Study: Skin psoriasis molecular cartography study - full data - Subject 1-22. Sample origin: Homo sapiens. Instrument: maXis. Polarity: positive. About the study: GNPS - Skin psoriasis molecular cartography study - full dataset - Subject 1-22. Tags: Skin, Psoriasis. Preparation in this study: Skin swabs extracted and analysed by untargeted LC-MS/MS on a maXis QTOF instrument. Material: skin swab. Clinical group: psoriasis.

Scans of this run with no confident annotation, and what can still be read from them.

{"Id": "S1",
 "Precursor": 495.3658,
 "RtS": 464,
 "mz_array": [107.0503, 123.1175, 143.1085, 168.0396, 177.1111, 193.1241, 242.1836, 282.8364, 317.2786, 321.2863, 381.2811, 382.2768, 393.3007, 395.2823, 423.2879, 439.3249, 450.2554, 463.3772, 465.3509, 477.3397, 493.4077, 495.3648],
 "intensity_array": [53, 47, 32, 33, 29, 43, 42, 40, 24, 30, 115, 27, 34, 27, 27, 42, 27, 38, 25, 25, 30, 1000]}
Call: Ion formula C27H52NaO6+; adduct and structure open. This ion alone may not settle the call.

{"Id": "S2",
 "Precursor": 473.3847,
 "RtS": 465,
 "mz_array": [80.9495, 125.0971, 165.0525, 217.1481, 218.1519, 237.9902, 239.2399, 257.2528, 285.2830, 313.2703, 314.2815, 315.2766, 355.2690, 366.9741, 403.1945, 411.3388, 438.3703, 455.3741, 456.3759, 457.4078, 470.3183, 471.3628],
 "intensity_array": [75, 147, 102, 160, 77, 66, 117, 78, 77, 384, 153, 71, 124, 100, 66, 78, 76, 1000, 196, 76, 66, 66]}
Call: Best ion formula, uncertain: C27H53O6+.
Assigned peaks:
125.0971 = C8H13O+
455.3741 = C27H51O5+ (H2O lost)

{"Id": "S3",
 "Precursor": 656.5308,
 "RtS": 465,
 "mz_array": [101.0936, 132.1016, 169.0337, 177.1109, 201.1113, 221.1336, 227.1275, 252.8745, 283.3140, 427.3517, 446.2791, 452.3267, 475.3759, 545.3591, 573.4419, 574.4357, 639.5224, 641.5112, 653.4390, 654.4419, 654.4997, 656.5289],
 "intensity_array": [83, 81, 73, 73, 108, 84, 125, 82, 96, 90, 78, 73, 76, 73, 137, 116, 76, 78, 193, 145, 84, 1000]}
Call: Best ion formula, uncertain: C34H74NO10+. This scan alone may not settle the call.

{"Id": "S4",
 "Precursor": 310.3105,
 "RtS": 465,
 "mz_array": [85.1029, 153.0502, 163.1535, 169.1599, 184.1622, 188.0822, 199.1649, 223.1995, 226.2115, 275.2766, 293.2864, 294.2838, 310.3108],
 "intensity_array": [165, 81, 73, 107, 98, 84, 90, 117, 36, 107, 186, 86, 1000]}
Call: Best ion formula, uncertain: C20H40NO+.

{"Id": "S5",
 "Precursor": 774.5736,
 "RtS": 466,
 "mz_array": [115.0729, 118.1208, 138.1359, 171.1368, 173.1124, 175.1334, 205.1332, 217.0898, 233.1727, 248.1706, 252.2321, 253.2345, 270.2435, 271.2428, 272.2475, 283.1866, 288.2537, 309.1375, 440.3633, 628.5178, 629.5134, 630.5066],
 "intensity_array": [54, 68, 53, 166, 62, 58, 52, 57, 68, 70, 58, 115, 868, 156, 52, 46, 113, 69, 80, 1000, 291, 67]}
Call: Likely formula C42H79NO11 ([M+H]+, ion C42H80NO11+). Class: Fatty Acyls. Estimated probability 0.75.
Assigned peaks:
171.1368 = C10H19O2+
175.1334 = C9H19O3+
252.2321 = C16H30NO+
270.2435 = C16H32NO2+
271.2428 = C20H31+
288.2537 = C16H34NO3+
628.5178 = C36H70NO7+
629.5134 = C40H69O5+
630.5066 = C39H68NO5+
Chance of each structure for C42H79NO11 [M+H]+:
Rhizoleucinoside, CCCCCCCC(CC(=O)NC(CO)CC(C)C)OC(=O)CC(CCCCCCC)OC(=O)CC(CCCCCCC)OC1OC(C)C(O)C(O)C1O (0.38)
none of these (0.62)

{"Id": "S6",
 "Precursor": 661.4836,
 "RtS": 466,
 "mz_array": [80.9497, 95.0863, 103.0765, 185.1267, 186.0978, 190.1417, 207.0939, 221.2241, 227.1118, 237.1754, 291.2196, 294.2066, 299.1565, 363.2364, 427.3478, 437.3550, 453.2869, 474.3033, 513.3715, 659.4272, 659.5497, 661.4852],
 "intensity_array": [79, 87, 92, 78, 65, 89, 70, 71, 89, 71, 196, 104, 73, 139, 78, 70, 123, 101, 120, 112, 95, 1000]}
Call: Best ion formula, uncertain: C34H70NaO10+. This ion alone may not settle the call.

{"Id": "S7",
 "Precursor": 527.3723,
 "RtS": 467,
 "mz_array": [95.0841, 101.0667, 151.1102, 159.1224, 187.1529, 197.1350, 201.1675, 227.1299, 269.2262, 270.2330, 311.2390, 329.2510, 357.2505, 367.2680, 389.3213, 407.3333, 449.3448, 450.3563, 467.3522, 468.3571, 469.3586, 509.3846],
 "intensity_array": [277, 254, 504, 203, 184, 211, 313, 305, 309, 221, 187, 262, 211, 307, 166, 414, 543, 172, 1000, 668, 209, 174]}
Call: Ion formula C33H51O5+; adduct and structure open. Much of the strong signal is not assigned to this ion.

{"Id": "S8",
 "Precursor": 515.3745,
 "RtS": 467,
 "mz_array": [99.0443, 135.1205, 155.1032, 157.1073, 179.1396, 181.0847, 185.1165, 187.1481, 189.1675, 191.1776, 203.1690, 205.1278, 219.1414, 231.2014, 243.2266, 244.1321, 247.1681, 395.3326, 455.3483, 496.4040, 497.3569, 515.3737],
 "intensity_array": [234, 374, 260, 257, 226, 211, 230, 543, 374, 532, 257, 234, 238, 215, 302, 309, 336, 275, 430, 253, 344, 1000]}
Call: Best ion formula, uncertain: C32H51O5+. Much of the strong signal is not assigned to this ion.

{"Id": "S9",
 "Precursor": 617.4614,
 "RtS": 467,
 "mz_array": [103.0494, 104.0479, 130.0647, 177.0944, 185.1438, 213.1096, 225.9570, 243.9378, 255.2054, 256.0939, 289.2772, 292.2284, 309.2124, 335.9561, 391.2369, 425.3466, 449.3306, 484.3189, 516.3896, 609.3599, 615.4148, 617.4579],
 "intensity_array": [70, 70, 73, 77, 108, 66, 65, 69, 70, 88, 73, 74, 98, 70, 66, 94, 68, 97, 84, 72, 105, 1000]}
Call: Best ion formula, uncertain: C32H66NaO9+. This ion alone may not settle the call.

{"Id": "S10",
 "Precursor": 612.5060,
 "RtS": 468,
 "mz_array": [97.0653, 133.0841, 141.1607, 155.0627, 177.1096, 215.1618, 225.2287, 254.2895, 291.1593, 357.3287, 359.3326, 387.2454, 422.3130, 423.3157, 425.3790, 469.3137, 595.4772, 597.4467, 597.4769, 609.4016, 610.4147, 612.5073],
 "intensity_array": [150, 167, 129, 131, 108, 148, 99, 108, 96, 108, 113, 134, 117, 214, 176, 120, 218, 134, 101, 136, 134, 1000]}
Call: Best ion formula, uncertain: C32H70NO9+. This scan alone may not settle the call.

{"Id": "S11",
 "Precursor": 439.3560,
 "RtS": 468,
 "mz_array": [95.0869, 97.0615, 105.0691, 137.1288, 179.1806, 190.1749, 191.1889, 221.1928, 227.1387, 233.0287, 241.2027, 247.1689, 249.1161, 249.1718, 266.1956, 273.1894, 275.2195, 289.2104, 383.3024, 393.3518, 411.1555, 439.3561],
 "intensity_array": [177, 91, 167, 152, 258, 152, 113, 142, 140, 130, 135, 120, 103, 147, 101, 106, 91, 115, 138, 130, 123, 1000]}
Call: Best ion formula, uncertain: C30H47O2+.

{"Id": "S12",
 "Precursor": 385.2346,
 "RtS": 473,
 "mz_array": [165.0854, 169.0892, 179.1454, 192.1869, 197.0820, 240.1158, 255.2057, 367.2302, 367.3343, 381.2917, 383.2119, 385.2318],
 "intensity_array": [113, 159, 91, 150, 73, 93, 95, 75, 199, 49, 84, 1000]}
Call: Best ion formula, uncertain: C22H34NaO4+. This scan alone may not settle the call.

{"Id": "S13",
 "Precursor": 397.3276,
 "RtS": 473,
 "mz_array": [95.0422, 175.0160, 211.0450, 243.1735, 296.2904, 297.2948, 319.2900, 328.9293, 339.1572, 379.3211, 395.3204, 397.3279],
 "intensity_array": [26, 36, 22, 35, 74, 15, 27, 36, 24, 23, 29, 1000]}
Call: Ion formula C22H46NaO4+; adduct and structure open. This ion alone may not settle the call.

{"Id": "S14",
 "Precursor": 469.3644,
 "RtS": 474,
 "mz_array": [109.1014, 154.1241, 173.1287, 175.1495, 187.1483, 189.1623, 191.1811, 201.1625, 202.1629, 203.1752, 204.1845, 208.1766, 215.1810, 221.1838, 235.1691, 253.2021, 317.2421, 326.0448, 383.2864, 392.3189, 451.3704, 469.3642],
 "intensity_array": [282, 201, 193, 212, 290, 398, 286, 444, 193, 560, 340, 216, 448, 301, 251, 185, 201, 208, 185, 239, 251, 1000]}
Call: Best ion formula, uncertain: C31H49O3+. This scan alone may not settle the call. Much of the strong signal is not assigned to this ion.

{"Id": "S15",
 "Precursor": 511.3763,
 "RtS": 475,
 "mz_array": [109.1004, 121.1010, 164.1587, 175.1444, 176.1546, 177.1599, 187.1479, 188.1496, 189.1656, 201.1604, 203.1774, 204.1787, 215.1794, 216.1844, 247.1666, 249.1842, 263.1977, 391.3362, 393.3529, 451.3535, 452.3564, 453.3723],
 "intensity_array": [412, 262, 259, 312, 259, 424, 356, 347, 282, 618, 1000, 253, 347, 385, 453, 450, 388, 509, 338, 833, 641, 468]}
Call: Ion formula C33H51O4+; adduct and structure open.

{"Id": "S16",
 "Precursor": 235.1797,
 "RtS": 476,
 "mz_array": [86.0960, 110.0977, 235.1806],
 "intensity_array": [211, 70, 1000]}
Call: Likely formula C14H22N2O ([M+H]+, ion C14H23N2O+). This scan alone may not settle the call. Estimated probability 0.88.
Assigned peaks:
86.0960 = C5H12N+
235.1806 = C14H23N2O+ precursor

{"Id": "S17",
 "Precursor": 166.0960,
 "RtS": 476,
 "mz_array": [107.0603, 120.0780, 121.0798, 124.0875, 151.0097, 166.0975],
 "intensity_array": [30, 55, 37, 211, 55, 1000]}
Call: Likely formula C8H11N3O ([M+H]+, ion C8H12N3O+). Estimated probability 0.81.
Assigned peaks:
107.0603 = C6H7N2+ (C2H5NO lost)
124.0875 = C6H10N3+ (C2H2O lost)
166.0975 = C8H12N3O+ precursor

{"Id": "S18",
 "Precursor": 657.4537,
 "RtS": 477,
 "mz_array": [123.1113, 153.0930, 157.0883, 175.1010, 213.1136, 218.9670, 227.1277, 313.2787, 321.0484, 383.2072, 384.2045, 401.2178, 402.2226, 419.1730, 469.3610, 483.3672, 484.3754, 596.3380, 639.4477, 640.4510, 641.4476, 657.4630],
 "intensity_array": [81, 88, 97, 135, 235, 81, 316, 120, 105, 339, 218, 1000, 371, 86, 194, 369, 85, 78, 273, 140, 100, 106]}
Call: Best ion formula, uncertain: C36H65O10+.
Assigned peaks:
213.1136 = C11H17O4+
227.1277 = C12H19O4+
383.2072 = C20H31O7+
401.2178 = C20H33O8+
483.3672 = C28H51O6+
639.4477 = C36H63O9+ (H2O lost)
640.4510 = C36H64O9+•
657.4630 = C36H65O10+ precursor

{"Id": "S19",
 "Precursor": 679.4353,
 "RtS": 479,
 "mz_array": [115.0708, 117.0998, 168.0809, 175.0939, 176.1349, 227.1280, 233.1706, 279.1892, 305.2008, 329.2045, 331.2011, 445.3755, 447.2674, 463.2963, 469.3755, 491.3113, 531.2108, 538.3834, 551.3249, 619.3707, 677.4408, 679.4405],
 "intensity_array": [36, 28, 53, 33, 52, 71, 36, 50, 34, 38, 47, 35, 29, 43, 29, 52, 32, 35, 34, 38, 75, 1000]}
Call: Ion formula C36H64NaO10+; adduct and structure open. This scan alone may not settle the call.

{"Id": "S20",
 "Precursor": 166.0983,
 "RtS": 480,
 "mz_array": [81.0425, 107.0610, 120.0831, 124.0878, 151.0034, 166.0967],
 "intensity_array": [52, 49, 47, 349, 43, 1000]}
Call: Best ion formula, uncertain: C8H12N3O+. This scan alone may not settle the call. Estimated probability 0.72.
Assigned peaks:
107.0610 = C6H7N2+ (C2H5NO lost)
124.0878 = C6H10N3+ (C2H2O lost)
166.0967 = C8H12N3O+ precursor
Chance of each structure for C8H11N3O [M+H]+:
N-(4,6-dimethylpyrimidin-2-yl)acetamide, CC(=O)Nc1nc(C)cc(C)n1 (0.13)
none of these (0.87)

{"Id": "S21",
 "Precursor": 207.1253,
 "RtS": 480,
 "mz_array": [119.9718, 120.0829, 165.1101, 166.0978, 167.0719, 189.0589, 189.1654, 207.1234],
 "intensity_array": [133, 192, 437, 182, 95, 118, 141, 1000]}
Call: Best ion formula, uncertain: C10H15N4O+. This scan alone may not settle the call.

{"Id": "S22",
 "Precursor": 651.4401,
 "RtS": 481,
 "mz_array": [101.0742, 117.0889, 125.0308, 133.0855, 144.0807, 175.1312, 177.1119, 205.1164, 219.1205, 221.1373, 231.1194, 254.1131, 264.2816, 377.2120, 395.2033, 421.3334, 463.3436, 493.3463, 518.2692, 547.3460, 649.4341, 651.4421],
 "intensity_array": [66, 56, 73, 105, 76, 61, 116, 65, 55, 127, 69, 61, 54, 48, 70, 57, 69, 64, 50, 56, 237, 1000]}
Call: Best ion formula, uncertain: C35H64NaO9+. This ion alone may not settle the call. Estimated probability 0.69.
Assigned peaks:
231.1194 = C9H20NaO5+
377.2120 = C16H34NaO8+
395.2033 = C19H32NaO7+
421.3334 = C26H45O4+
463.3436 = C28H47O5+
493.3463 = C27H50NaO6+
651.4421 = C35H64NaO9+ precursor
